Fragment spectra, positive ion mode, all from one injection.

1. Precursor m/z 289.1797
strong (>30%): 121.1014 [C9H13+] 156.1385 289.1798 [C18H25O3+ precursor]
medium (5-30%): 95.0861 [C7H11+] 100.0761 107.0859 [C8H11+] 119.0856 [C9H11+] 133.1017 [C10H13+] 145.1014 159.1170 [C12H15+] 171.1169 [C13H15+] 173.1328 [C13H17+] 215.1435 [C15H19O+ loss of C3H6O2] 229.1231 [C15H17O2+ loss of C3H8O] 229.1585 243.1747 [C17H23O+ loss of CH2O2] 271.1697 [C18H23O2+ loss of H2O] 271.2054
Result: The ion is C18H25O3+. (p = 0.98). Retention time: 10.2 min.

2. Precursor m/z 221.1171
strong (>30%): 83.0861 [C6H11+] 123.1172 [C9H15+ loss of C4H2O3] 137.0598 [C8H9O2+ loss of C5H8O] 165.0547 [C9H9O3+ loss of C4H8] 221.1170 [C13H17O3+ precursor]
medium (5-30%): 85.0291 [C4H5O2+] 97.1018 [C7H13+] 119.0858 [C9H11+] 125.0601 [C7H9O2+ loss of C6H8O] 133.1012 [C10H13+ loss of C3H4O3] 137.1326 [C10H17+ loss of C3O3] 151.0754 [C9H11O2+ loss of C4H6O] 151.1118 [C10H15O+ loss of C3H2O2] 161.0959 [C11H13O+ loss of C2H4O2] 165.0912 [C10H13O2+ loss of C3H4O] 175.1119 [C12H15O+ loss of CH2O2] 179.1064 [C11H15O2+ loss of C2H2O] 193.1220
Result: The ion is C13H17O3+. A better scan would help confirm this. (p = 0.97). Retention time: 10.2 min.

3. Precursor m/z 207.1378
strong (>30%): 207.1381 [C13H19O2+ precursor]
medium (5-30%): 81.0705 [C6H9+] 95.0861 [C7H11+] 107.0860 [C8H11+] 109.0649 [C7H9O+ loss of C6H10O] 109.1017 [C8H13+ loss of C5H6O2] 119.0855 [C9H11+ loss of C4H8O2] 123.0808 [C8H11O+ loss of C5H8O] 123.1170 [C9H15+ loss of C4H4O2] 133.1013 [C10H13+ loss of C3H6O2] 147.1167 [C11H15+ loss of C2H4O2] 151.0756 [C9H11O2+ loss of C4H8] 161.1328 [C12H17+ loss of CH2O2] 165.0919 [C10H13O2+ loss of C3H6] 165.1136 165.1276 [C11H17O+ loss of C2H2O] 178.0985 [C11H14O2+•] 189.1639
Result: The ion is C13H19O2+. (p = 1.00). Retention time: 10.5 min.

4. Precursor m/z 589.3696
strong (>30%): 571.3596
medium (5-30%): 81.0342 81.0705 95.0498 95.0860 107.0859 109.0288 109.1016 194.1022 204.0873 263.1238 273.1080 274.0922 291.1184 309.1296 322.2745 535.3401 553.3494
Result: Mass differences fit 2 H2O to 553.3494, 3 H2O to 535.3401. Tentative formulas, best first: C29H53N2O10+ 0.89. If right, neutral C29H52N2O10, [M+H]+. Under C29H53N2O10+: peaks explained: 571.3596 C29H51N2O9+, 553.3494 C29H49N2O8+, 535.3401 C29H47N2O7+, 322.2745 C20H36NO2+, 291.1184 C23H15+, 274.0922 C11H16NO7+, 263.1238 C10H19N2O6+, 204.0873 C8H14NO5+, 194.1022 C7H16NO5+, 109.1016 C8H13+, 109.0288 C6H5O2+, 107.0859 C8H11+, 95.0860 C7H11+, 95.0498 C6H7O+, 81.0705 C6H9+, 81.0342 C5H5O+. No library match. Retention time: 10.2 min.

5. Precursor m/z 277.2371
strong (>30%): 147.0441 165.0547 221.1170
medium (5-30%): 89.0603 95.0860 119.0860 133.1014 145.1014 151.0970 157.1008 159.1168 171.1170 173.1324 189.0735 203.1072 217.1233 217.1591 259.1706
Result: C15H33O4+; most likely C15H32O4 as [M+H]+. No structure assigned. Some main peaks are unassigned, so the spectrum may be mixed. Retention time: 10.0 min.

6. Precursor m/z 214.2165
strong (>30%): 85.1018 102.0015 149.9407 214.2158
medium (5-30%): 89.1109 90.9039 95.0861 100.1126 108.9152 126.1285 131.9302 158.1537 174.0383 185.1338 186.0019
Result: C13H28NO+; most likely C13H27NO as [M+H]+. No structure assigned. Retention time: 10.2 min.

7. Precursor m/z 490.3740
strong (>30%): 104.1075 [C5H14NO+] 490.3737 [C26H52NO7+ precursor]
medium (5-30%): 132.1021 [C6H14NO2+] 403.1233 421.1354 426.1395
weak (<5%): 86.0971 95.0861 [C7H11+] 109.1014 121.1018 135.0807 145.1013 147.1168 197.1327 383.0967 437.2673 444.1479 455.2778
Result: [M+H]+ of C26H51NO7; probably LDGCC 16:0, CCCCCCCCCCCCCCCC(=O)OCC(O)COC(OCC[N+](C)(C)C)C(=O)[O-] or a near isomer. (p = 0.76). Retention time: 10.3 min.
Ranked candidates for C26H51NO7 [M+H]+: 76% LDGCC 16:0, CCCCCCCCCCCCCCCC(=O)OCC(O)COC(OCC[N+](C)(C)C)C(=O)[O-] | 24% none of these

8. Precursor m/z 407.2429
strong (>30%): 287.1274 301.1804 [C19H25O3+] 329.2128 [C21H29O3+ loss of C2H6O3] 357.2066 [C22H29O4+ loss of CH6O2]
medium (5-30%): 81.0705 [C6H9+] 93.0703 [C7H9+] 95.0860 [C7H11+] 105.0705 [C8H9+] 107.0860 [C8H11+] 109.0653 [C7H9O+] 109.1016 [C8H13+] 119.0855 [C9H11+] 121.1014 [C9H13+] 133.1013 [C10H13+] 159.1172 [C12H15+] 175.1119 [C12H15O+] 183.1176 [C14H15+] 209.1325 [C16H17+]
Result: C23H35O6+; most likely C23H34O6 as [M+H]+. No structure assigned. (p = 0.87). Retention time: 9.9 min.

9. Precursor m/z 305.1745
strong (>30%): 107.0859 [C8H11+] 157.1014 159.1167 [C12H15+] 171.1168 [C13H15+] 173.1328 [C13H17+] 177.1273 [C12H17O+] 185.1326 [C14H17+] 219.1382 [C14H19O2+ loss of C4H6O2] 227.1426 231.1375 241.1953 245.1538 [C16H21O2+ loss of C2H4O2] 259.1696 [C17H23O2+ loss of CH2O2] 269.1547 [C18H21O2+ loss of 2 H2O] 269.1880 287.1648 [C18H23O3+ loss of H2O] 287.2009 305.1756 [C18H25O4+ precursor]
Result: The ion is C18H25O4+. (p = 1.00). Retention time: 10.0 min.

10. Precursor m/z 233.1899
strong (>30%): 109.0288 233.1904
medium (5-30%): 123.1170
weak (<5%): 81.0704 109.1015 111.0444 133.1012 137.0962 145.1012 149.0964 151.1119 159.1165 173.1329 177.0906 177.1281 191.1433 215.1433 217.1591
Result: The ion is C16H25O+. Retention time: 10.4 min.

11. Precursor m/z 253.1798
strong (>30%): 111.0808 [C7H11O+] 141.0548 [C7H9O3+] 167.1067 [C10H15O2+ loss of C5H10O] 169.0860 [C9H13O3+ loss of C6H12] 197.1172 [C11H17O3+ loss of C4H8] 211.1330 [C12H19O3+ loss of C3H6] 238.0990
medium (5-30%): 81.0705 [C6H9+] 93.0704 [C7H9+] 95.0861 [C7H11+] 107.0861 [C8H11+] 109.1014 [C8H13+] 121.1013 [C9H13+] 133.1012 [C10H13+] 147.1165 [C11H15+] 151.0753 [C9H11O2+] 189.1635 [C14H21+ loss of CH2O2 + H2O] 253.1812 [C15H25O3+ precursor]
Result: C15H25O3+; most likely C15H24O3 as [M+H]+. No structure assigned. (p = 0.87). Retention time: 9.9 min.

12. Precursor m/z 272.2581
strong (>30%): 255.2316 272.2586 [C16H34NO2+ precursor]
medium (5-30%): 75.0270 81.0705 [C6H9+] 83.0864 [C6H11+] 85.1019 [C6H13+] 95.0859 [C7H11+] 97.1015 [C7H13+] 109.1013 [C8H13+] 123.1170 [C9H15+] 133.1011 [C10H13+] 157.1012 212.1513 226.1670 230.2487 [C14H32NO+ loss of C2H2O] 240.2324 [C15H30NO+ loss of CH4O] 254.1612 254.2481 [C16H32NO+ loss of H2O]
Result: [M+H]+ of C16H33NO2; a weak lead is Myristoyl Ethanolamide, CCCCCCCCCCCCCC(=O)NCCO or something close to it. (p = 0.62). Retention time: 10.5 min.
Ranked candidates for C16H33NO2 [M+H]+: 62% Myristoyl Ethanolamide, CCCCCCCCCCCCCC(=O)NCCO | 8% N-(3-hydroxypropyl)tridecanamide, CCCCCCCCCCCCC(=O)NCCCO | 30% none of these

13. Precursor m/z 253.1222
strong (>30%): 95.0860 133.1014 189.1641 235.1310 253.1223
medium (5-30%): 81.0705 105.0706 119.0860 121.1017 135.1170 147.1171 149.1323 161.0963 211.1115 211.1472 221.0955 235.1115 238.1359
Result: The ion is C17H17O2+. Retention time: 10.3 min.

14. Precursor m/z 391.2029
strong (>30%): 149.0234 251.0468 [C12H12O4P+] 321.1251 [C17H22O4P+ loss of C5H10]
medium (5-30%): 391.1998
weak (<5%): 81.0703 95.0858 107.0858 109.0651 109.1015 121.1015 133.1013 135.0441 137.0963 145.1012 161.0964 167.0340 171.1167 187.1114
Result: C22H32O4P+; most likely C22H31O4P as [M+H]+. No structure assigned. (p = 0.97). Retention time: 10.5 min.
Ranked candidates for C22H31O4P [M+H]+: 11% bis[4-(2-methylbutan-2-yl)phenyl] hydrogen phosphate, CCC(C)(C)c1ccc(OP(=O)(O)Oc2ccc(C(C)(C)CC)cc2)cc1 | 89% none of these

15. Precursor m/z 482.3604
strong (>30%): 104.1074 [C5H14NO+]
medium (5-30%): 86.0970 [C5H12N+] 125.0001 [C2H6O4P+] 184.0735 [C5H15NO4P+] 482.3604 [C24H53NO6P+ precursor]
weak (<5%): 81.0703 95.0860 107.0862 109.0651 109.1013 119.0859 121.1014 143.0856 159.1170
Result: Likely the lipid LPC O-16:0 (C24H52NO6P, [M+H]+). (p = 0.84). Retention time: 10.4 min.

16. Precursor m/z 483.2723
strong (>30%): 311.2580 [C19H35O3+]
medium (5-30%): 81.0705 [C6H9+] 93.0704 [C7H9+] 95.0860 [C7H11+] 105.0704 [C8H9+] 107.0862 [C8H11+] 109.0655 [C7H9O+] 109.1020 [C8H13+] 119.0862 [C9H11+] 121.1013 [C9H13+] 133.1014 [C10H13+] 135.0804 [C9H11O+] 145.1017 147.1169 [C11H15+] 149.0969 [C10H13O+] 155.0107 [C3H8O5P+] 173.0965 173.1327 [C13H17+]
Result: C22H44O9P+; most likely C22H43O9P as [M+H]+. No structure assigned. (p = 0.93). Retention time: 10.1 min.

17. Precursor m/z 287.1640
strong (>30%): 227.1426 269.1540 [C18H21O2+ loss of H2O] 287.1646 [C18H23O3+ precursor]
medium (5-30%): 107.0860 [C8H11+] 119.0854 [C9H11+] 133.1012 [C10H13+] 145.1019 157.1013 159.1167 [C12H15+] 171.1167 [C13H15+] 185.1326 [C14H17+] 199.1123 [C14H15O+ loss of C4H8O2] 199.1480 [C15H19+ loss of C3H4O3] 213.1279 [C15H17O+ loss of C3H6O2] 231.1017 [C14H15O3+ loss of C4H8] 241.1584 245.1542 [C16H21O2+ loss of C2H2O] 269.1854
Result: The ion is C18H23O3+. (p = 1.00). Retention time: 10.0 min.

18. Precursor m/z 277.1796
strong (>30%): 147.0441 [C9H7O2+] 165.0547 [C9H9O3+] 221.1171 [C13H17O3+ loss of C4H8]
medium (5-30%): 89.0603 203.1065 [C13H15O2+ loss of C4H10O] 259.1692 [C17H23O2+ loss of H2O]
weak (<5%): 85.1017 109.1017 119.0859 121.1011 133.1012 151.0968 157.1011 159.1168 199.1485 217.1589 [C15H21O+ loss of C2H4O2] 235.1680 245.1537
Result: [M+H]+ of C17H24O3; a weak lead is 3,5-Di-tert-butyl-4-hydroxycinnamic acid, (E)-, CC(C)(C)c1cc(C=CC(=O)O)cc(C(C)(C)C)c1O or something close to it. (p = 0.50). Retention time: 10.0 min.
Ranked candidates for C17H24O3 [M+H]+: 17% 3,5-Di-tert-butyl-4-hydroxycinnamic acid, (E)-, CC(C)(C)c1cc(C=CC(=O)O)cc(C(C)(C)C)c1O | 83% none of these

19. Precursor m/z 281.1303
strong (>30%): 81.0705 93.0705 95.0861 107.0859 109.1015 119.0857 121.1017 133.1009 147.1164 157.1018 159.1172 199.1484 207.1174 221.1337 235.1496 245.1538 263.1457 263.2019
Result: Mass differences fit HCl to 245.1538. Low-mass fragments fit 159.1172 C12H15+, 121.1017 C9H13+, 119.0857 C9H11+, 109.1015 C8H13+, 107.0859 C8H11+, 95.0861 C7H11+, 93.0705 C7H9+, 81.0705 C6H9+. Tentative formulas, best first: C16H22ClO2+ 0.14. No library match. Retention time: 10.2 min.

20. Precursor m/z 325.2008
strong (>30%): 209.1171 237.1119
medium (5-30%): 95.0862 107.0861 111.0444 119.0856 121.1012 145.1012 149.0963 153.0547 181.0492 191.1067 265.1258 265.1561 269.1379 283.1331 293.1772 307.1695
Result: C18H29O5+; most likely C18H28O5 as [M+H]+. No structure assigned. Retention time: 10.2 min.

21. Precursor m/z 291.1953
strong (>30%): 89.0603 291.1956 [C18H27O3+ precursor]
medium (5-30%): 85.1018 [C6H13+] 95.0860 [C7H11+] 107.0861 [C8H11+] 119.0857 [C9H11+] 121.1014 [C9H13+] 133.0862 145.1015 149.0959 [C10H13O+] 151.0967 171.1162 175.1119 [C12H15O+] 189.1280 [C13H17O+] 231.1746 [C16H23O+ loss of C2H4O2] 233.1534 255.1744 [C18H23O+ loss of 2 H2O] 273.1859 [C18H25O2+ loss of H2O]
Result: C18H27O3+; most likely C18H26O3 as [M+H]+. No structure assigned. (p = 0.89). Retention time: 10.4 min.

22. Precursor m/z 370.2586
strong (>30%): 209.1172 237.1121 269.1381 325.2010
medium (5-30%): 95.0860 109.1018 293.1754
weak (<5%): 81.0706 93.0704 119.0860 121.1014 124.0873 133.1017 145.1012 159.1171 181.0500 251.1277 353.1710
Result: Ion formula probably C20H36NO5+. Retention time: 10.1 min.

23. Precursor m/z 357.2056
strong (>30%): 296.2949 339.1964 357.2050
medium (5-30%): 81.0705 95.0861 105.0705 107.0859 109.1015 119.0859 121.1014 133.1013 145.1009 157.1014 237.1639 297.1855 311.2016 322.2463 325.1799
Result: Mass differences fit H2O to 339.1964, CH4O to 325.1799, CH2O2 to 311.2016, C2H4O2 to 297.1855. Low-mass fragments fit 133.1013 C10H13+, 121.1014 C9H13+, 119.0859 C9H11+, 109.1015 C8H13+, 107.0859 C8H11+, 105.0705 C8H9+, 95.0861 C7H11+, 81.0705 C6H9+. No formula scored well. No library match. Retention time: 10.2 min.

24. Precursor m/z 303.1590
strong (>30%): 107.0861 [C8H11+] 119.0858 [C9H11+] 157.1012 159.1168 [C12H15+] 171.1168 [C13H15+] 201.1270 215.1430 [C15H19O+ loss of C3H4O3] 229.1213 243.1377 243.1749 257.1539 [C17H21O2+ loss of CH2O2] 257.1898 285.1488 [C18H21O3+ loss of H2O] 285.1849 303.1590 [C18H23O4+ precursor]
medium (5-30%): 95.0861 [C7H11+] 109.1016 [C8H13+] 133.1014 [C10H13+]
Result: The ion is C18H23O4+. (p = 0.98). Retention time: 10.0 min.

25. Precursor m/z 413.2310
strong (>30%): 115.0756 [C6H11O2+] 413.2317 [C25H33O5+ precursor]
medium (5-30%): 95.0859 [C7H11+] 96.0812 107.0861 [C8H11+] 109.1015 [C8H13+] 119.0860 [C9H11+] 121.1015 [C9H13+] 123.0809 [C8H11O+] 133.1011 [C10H13+] 147.1171 [C11H15+] 149.0963 [C10H13O+] 171.1170 [C13H15+] 175.1118 [C12H15O+] 185.1331 [C14H17+] 227.1432 [C16H19O+] 349.2172 [C24H29O2+ loss of CH2O2 + H2O] 395.2206
Result: Ion formula probably C25H33O5+. Another ion of the same compound would help confirm this. (p = 0.66). Retention time: 10.2 min.

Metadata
Source given for the study: environmental samples
Instrument: Q Exactive
Preparation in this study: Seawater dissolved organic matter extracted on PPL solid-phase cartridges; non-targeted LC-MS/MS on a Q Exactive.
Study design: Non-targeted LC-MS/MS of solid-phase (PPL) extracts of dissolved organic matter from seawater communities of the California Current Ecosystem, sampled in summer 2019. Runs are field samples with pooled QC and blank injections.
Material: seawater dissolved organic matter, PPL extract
Extract: PPL solid-phase extraction
Setting: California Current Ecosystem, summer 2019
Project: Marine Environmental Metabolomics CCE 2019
